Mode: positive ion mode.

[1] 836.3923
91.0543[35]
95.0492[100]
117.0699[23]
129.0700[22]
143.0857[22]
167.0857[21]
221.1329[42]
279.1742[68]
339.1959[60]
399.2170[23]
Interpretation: By mass alone: 143.0857 C11H11+, 129.0700 C10H9+, 117.0699 C9H9+, 91.0543 C7H7+. Often a marker: 91.0543 (benzyl or tropylium); isomers are possible. No confident formula. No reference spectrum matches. It comes off at 212 s.

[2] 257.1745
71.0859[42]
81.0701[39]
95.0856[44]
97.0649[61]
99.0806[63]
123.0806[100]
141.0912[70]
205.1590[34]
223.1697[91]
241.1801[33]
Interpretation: Tentative composition C14H25O4+. Confidence 0.81. It comes off at 212 s.
Annotated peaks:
- 141.0912 = C8H13O2+
- 99.0806 = C6H11O+
- 97.0649 = C6H9O+
- 95.0856 = C7H11+
- 81.0701 = C6H9+
- 71.0859 = C5H11+

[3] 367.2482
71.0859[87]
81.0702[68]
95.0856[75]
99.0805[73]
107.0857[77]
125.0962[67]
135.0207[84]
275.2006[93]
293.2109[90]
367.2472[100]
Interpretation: Tentative composition C21H35O5+. Confidence 0.65. It comes off at 213 s.
Annotated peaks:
- 367.2472 = C21H35O5+ (precursor)
- 293.2109 = C18H29O3+ (loss of C3H6O2)
- 275.2006 = C18H27O2+ (loss of C3H8O3)
- 125.0962 = C8H13O+
- 107.0857 = C8H11+
- 99.0805 = C6H11O+
- 95.0856 = C7H11+
- 81.0702 = C6H9+
- 71.0859 = C5H11+

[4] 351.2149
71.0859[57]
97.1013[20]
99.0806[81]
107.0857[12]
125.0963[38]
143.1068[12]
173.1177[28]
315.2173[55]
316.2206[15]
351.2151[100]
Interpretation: C18H32NaO5+; most likely C18H32O5 as [M+Na]+. No structure assigned. A better scan would help confirm this. Confidence 0.75. It comes off at 213 s.
Annotated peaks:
- 351.2151 = C18H32NaO5+ (precursor)
- 315.2173 = C17H31O5+ (loss of CHNa)
- 173.1177 = C9H17O3+
- 143.1068 = C8H15O2+
- 125.0963 = C8H13O+
- 107.0857 = C8H11+
- 99.0806 = C6H11O+
- 97.1013 = C7H13+
- 71.0859 = C5H11+

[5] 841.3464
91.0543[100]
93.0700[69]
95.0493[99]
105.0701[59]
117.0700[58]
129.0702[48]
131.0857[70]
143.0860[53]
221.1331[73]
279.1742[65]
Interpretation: By mass alone: 143.0860 C11H11+, 131.0857 C10H11+, 129.0702 C10H9+, 117.0700 C9H9+, 105.0701 C8H9+, 93.0700 C7H9+, 91.0543 C7H7+. Often a marker: 91.0543 (benzyl or tropylium); isomers are possible. No confident formula. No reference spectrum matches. It comes off at 213 s.

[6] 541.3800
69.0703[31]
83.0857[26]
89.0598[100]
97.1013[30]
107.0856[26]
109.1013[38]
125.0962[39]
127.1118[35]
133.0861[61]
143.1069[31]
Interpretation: By mass alone: 109.1013 C8H13+, 107.0856 C8H11+, 97.1013 C7H13+, 89.0598 C4H9O2+, 83.0857 C6H11+, 69.0703 C5H9+. Often a marker: 89.0598 (polyethylene glycol unit); isomers are possible. No confident formula. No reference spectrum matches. It comes off at 214 s.

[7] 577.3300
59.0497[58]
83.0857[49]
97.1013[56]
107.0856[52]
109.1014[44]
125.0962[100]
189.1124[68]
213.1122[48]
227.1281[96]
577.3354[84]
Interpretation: By mass alone: 109.1014 C8H13+, 107.0856 C8H11+, 97.1013 C7H13+, 83.0857 C6H11+, 59.0497 C3H7O+. Ranked ion formulas (unconfirmed): C32H50O7P+, score 0.24. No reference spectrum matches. It comes off at 214 s.

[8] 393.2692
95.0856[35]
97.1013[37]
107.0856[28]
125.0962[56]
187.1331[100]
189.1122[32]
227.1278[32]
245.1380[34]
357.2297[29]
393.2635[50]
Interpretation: By mass alone: 107.0856 C8H11+, 97.1013 C7H13+, 95.0856 C7H11+. No confident formula. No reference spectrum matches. It comes off at 214 s.

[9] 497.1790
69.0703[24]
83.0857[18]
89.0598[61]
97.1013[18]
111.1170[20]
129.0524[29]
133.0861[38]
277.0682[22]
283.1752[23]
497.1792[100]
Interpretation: C25H30NaO9+; most likely C25H30O9 as [M+Na]+. No structure assigned. A better scan would help confirm this. Confidence 0.83. It comes off at 215 s.
Annotated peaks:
- 497.1792 = C25H30NaO9+ (precursor)
- 277.0682 = C12H14NaO6+
- 133.0861 = C6H13O3+
- 129.0524 = C4H10NaO3+
- 111.1170 = C8H15+
- 97.1013 = C7H13+
- 89.0598 = C4H9O2+
- 83.0857 = C6H11+
- 69.0703 = C5H9+

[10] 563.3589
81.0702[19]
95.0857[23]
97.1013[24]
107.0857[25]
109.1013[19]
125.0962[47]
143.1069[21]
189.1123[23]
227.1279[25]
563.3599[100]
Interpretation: Tentative composition C30H52NaO8+. A better scan would help confirm this. Confidence 0.66. It comes off at 216 s.
Annotated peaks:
- 563.3599 = C30H52NaO8+ (precursor)
- 227.1279 = C12H19O4+
- 189.1123 = C9H17O4+
- 143.1069 = C8H15O2+
- 125.0962 = C8H13O+
- 109.1013 = C8H13+
- 107.0857 = C8H11+
- 97.1013 = C7H13+
- 95.0857 = C7H11+
- 81.0702 = C6H9+

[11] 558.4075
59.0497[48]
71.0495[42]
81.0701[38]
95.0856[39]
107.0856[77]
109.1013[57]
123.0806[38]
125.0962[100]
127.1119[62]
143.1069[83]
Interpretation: By mass alone: 109.1013 C8H13+, 107.0856 C8H11+, 95.0856 C7H11+, 81.0701 C6H9+, 71.0495 C4H7O+, 59.0497 C3H7O+. No confident formula. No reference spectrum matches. It comes off at 216 s.

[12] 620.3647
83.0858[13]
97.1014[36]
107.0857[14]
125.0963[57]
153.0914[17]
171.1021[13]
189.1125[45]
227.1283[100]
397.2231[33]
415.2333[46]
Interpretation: Tentative composition C30H54NO12+. It comes off at 216 s.
Annotated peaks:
- 415.2333 = C21H35O8+
- 397.2231 = C21H33O7+
- 227.1283 = C12H19O4+
- 189.1125 = C9H17O4+
- 171.1021 = C9H15O3+
- 153.0914 = C9H13O2+
- 125.0963 = C8H13O+
- 107.0857 = C8H11+
- 97.1014 = C7H13+
- 83.0858 = C6H11+

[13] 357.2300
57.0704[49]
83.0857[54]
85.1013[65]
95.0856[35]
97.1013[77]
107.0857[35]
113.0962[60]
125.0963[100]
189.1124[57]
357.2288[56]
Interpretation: By mass alone: 107.0857 C8H11+, 97.1013 C7H13+, 95.0856 C7H11+, 85.1013 C6H13+, 83.0857 C6H11+, 57.0704 C4H9+. No confident formula. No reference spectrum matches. It comes off at 217 s.

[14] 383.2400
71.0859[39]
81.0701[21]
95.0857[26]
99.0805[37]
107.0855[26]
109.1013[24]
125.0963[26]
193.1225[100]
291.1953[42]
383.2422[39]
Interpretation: By mass alone: 109.1013 C8H13+, 107.0855 C8H11+, 95.0857 C7H11+, 81.0701 C6H9+, 71.0859 C5H11+. Ranked ion formulas (unconfirmed): C19H36NaO6+, score 0.33. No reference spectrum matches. It comes off at 218 s.

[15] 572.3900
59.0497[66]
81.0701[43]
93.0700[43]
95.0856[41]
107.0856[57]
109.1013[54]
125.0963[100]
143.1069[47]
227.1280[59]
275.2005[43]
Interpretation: By mass alone: 109.1013 C8H13+, 107.0856 C8H11+, 95.0856 C7H11+, 93.0700 C7H9+, 81.0701 C6H9+, 59.0497 C3H7O+. Ranked ion formulas (unconfirmed): C29H54N3O8+, score 0.15. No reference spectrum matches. It comes off at 218 s.

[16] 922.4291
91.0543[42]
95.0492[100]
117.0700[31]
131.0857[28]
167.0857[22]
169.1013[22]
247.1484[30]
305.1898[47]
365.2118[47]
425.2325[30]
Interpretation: By mass alone: 169.1013 C13H13+, 131.0857 C10H11+, 117.0700 C9H9+, 91.0543 C7H7+. Often a marker: 91.0543 (benzyl or tropylium); isomers are possible. No confident formula. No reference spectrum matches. It comes off at 218 s.

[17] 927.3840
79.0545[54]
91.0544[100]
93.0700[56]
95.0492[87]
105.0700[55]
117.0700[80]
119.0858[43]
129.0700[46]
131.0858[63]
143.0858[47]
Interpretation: By mass alone: 143.0858 C11H11+, 131.0858 C10H11+, 129.0700 C10H9+, 119.0858 C9H11+, 117.0700 C9H9+, 105.0700 C8H9+, 93.0700 C7H9+, 91.0544 C7H7+, 79.0545 C6H7+. Often a marker: 91.0544 (benzyl or tropylium); isomers are possible. No confident formula. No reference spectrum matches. It comes off at 218 s.

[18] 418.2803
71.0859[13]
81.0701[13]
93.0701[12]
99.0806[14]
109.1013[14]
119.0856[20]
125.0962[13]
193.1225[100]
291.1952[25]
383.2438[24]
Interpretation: C21H40NO7+; most likely C21H36O7 as [M+NH4]+. No structure assigned. Confidence 0.81. It comes off at 219 s.
Annotated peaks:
- 383.2438 = C21H35O6+ (loss of H2O + NH3)
- 291.1952 = C18H27O3+
- 193.1225 = C12H17O2+
- 125.0962 = C8H13O+
- 119.0856 = C9H11+
- 109.1013 = C8H13+
- 99.0806 = C6H11O+
- 93.0701 = C7H9+
- 81.0701 = C6H9+
- 71.0859 = C5H11+

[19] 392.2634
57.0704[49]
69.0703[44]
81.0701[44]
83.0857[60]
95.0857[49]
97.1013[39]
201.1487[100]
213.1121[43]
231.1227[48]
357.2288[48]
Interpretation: Tentative composition C19H38NO7+. It comes off at 219 s.
Annotated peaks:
- 357.2288 = C19H33O6+ (loss of H2O + NH3)
- 231.1227 = C11H19O5+
- 213.1121 = C11H17O4+
- 201.1487 = C11H21O3+
- 97.1013 = C7H13+
- 95.0857 = C7H11+
- 83.0857 = C6H11+
- 81.0701 = C6H9+
- 69.0703 = C5H9+
- 57.0704 = C4H9+

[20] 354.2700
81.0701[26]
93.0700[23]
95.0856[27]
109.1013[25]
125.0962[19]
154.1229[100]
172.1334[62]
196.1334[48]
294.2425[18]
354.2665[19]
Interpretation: By mass alone: 109.1013 C8H13+, 95.0856 C7H11+, 93.0700 C7H9+, 81.0701 C6H9+. No confident formula. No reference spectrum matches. It comes off at 220 s.

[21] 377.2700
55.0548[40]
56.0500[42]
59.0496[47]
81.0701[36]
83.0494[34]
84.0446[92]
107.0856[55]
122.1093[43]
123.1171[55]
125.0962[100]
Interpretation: By mass alone: 123.1171 C9H15+, 107.0856 C8H11+, 84.0446 C4H6NO+, 81.0701 C6H9+, 59.0496 C3H7O+, 56.0500 C3H6N+, 55.0548 C4H7+. Often a marker: 84.0446 (glutamate or glutamine fragment); isomers are possible. No confident formula. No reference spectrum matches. It comes off at 220 s.

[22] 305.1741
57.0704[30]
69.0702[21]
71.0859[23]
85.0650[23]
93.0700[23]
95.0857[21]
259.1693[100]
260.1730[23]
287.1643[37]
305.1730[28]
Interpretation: Composition C16H26NaO4+; not identified further. Another ion of the same compound would help confirm this. Confidence 0.92. It comes off at 221 s.
Annotated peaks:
- 305.1730 = C16H26NaO4+ (precursor)
- 95.0857 = C7H11+
- 93.0700 = C7H9+
- 85.0650 = C5H9O+
- 71.0859 = C5H11+
- 69.0702 = C5H9+
- 57.0704 = C4H9+

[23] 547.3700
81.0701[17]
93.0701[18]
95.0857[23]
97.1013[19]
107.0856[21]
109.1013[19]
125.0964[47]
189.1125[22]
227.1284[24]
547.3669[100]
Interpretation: By mass alone: 109.1013 C8H13+, 107.0856 C8H11+, 97.1013 C7H13+, 95.0857 C7H11+, 93.0701 C7H9+, 81.0701 C6H9+. No confident formula. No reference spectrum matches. It comes off at 221 s.

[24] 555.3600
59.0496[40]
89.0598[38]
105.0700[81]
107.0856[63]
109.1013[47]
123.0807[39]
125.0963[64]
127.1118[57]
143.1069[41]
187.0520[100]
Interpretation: By mass alone: 109.1013 C8H13+, 107.0856 C8H11+, 105.0700 C8H9+, 89.0598 C4H9O2+, 59.0496 C3H7O+. Often a marker: 89.0598 (polyethylene glycol unit); isomers are possible. No confident formula. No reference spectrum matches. It comes off at 221 s.

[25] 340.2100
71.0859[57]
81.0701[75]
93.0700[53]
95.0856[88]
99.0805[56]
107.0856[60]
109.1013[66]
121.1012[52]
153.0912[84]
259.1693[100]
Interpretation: C18H30NO5+; most likely C18H26O5 as [M+NH4]+. No structure assigned. A better scan would help confirm this. Confidence 0.84. It comes off at 222 s.
Annotated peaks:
- 259.1693 = C17H23O2+ (loss of CH7NO3)
- 153.0912 = C9H13O2+
- 121.1012 = C9H13+
- 109.1013 = C8H13+
- 107.0856 = C8H11+
- 99.0805 = C6H11O+
- 95.0856 = C7H11+
- 93.0700 = C7H9+
- 81.0701 = C6H9+
- 71.0859 = C5H11+

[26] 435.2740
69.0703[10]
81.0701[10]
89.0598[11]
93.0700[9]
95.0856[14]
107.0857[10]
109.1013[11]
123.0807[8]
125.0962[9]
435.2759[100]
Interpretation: Tentative composition C25H39O6+. Confidence 0.63. It comes off at 222 s.
Annotated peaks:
- 435.2759 = C25H39O6+ (precursor)
- 125.0962 = C8H13O+
- 109.1013 = C8H13+
- 107.0857 = C8H11+
- 95.0856 = C7H11+
- 93.0700 = C7H9+
- 81.0701 = C6H9+
- 69.0703 = C5H9+

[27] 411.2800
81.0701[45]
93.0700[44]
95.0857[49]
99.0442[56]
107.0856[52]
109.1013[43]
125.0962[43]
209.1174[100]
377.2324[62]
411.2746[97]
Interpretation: By mass alone: 109.1013 C8H13+, 107.0856 C8H11+, 95.0857 C7H11+, 93.0700 C7H9+, 81.0701 C6H9+. No confident formula. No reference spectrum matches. It comes off at 222 s.

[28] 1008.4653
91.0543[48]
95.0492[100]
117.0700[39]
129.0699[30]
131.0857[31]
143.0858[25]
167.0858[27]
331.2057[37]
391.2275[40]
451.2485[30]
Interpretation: By mass alone: 143.0858 C11H11+, 131.0857 C10H11+, 129.0699 C10H9+, 117.0700 C9H9+, 91.0543 C7H7+. Often a marker: 91.0543 (benzyl or tropylium); isomers are possible. No confident formula. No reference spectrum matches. It comes off at 223 s.

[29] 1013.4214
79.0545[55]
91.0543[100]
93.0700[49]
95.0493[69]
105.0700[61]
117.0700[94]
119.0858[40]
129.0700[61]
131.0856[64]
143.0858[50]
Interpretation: By mass alone: 143.0858 C11H11+, 131.0856 C10H11+, 129.0700 C10H9+, 119.0858 C9H11+, 117.0700 C9H9+, 105.0700 C8H9+, 93.0700 C7H9+, 91.0543 C7H7+, 79.0545 C6H7+. Often a marker: 91.0543 (benzyl or tropylium); isomers are possible. No confident formula. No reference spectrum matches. It comes off at 223 s.

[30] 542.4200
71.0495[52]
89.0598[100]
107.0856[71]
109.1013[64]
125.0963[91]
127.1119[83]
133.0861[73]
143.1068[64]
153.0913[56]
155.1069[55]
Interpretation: By mass alone: 109.1013 C8H13+, 107.0856 C8H11+, 89.0598 C4H9O2+, 71.0495 C4H7O+. Often a marker: 89.0598 (polyethylene glycol unit); isomers are possible. No confident formula. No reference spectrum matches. It comes off at 224 s.

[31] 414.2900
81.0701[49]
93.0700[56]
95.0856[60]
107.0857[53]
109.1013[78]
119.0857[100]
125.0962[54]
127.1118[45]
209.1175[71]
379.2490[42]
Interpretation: By mass alone: 119.0857 C9H11+, 109.1013 C8H13+, 107.0857 C8H11+, 95.0856 C7H11+, 93.0700 C7H9+, 81.0701 C6H9+. No confident formula. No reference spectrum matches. It comes off at 225 s.

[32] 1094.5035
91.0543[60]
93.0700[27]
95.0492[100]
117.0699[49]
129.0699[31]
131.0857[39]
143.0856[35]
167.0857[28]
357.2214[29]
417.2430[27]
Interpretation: By mass alone: 143.0856 C11H11+, 131.0857 C10H11+, 129.0699 C10H9+, 117.0699 C9H9+, 93.0700 C7H9+, 91.0543 C7H7+. Often a marker: 91.0543 (benzyl or tropylium); isomers are possible. No confident formula. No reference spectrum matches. It comes off at 227 s.

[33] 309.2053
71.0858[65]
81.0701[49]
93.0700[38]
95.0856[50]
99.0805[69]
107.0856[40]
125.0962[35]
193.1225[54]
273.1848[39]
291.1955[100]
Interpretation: Tentatively the lipid FA 18:4;O2 (C18H28O4, [M+H]+). Confidence 0.66. It comes off at 227 s.
Annotated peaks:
- 291.1955 = C18H27O3+ (loss of H2O)
- 273.1848 = C18H25O2+ (loss of 2 H2O)
- 193.1225 = C12H17O2+
- 125.0962 = C8H13O+
- 107.0856 = C8H11+
- 99.0805 = C6H11O+
- 95.0856 = C7H11+
- 93.0700 = C7H9+
- 81.0701 = C6H9+
- 71.0858 = C5H11+

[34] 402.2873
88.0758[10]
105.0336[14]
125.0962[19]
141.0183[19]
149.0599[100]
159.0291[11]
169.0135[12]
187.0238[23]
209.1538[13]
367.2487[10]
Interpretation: C21H40NO6+; most likely C21H36O6 as [M+NH4]+. No structure assigned. Confidence 0.80. It comes off at 227 s.
Annotated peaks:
- 367.2487 = C21H35O5+ (loss of H2O + NH3)
- 209.1538 = C13H21O2+
- 187.0238 = C7H7O6+
- 169.0135 = C7H5O5+
- 159.0291 = C6H7O5+
- 149.0599 = C9H9O2+
- 141.0183 = C6H5O4+
- 125.0962 = C8H13O+
- 105.0336 = C7H5O+

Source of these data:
Species: Homo sapiens
Acquired on: Q Exactive
This injection: extract: ethanol-water (9:1); method: C18 reverse phase, positive ESI, Q Exactive; material: oral cavity swab; time: day 2
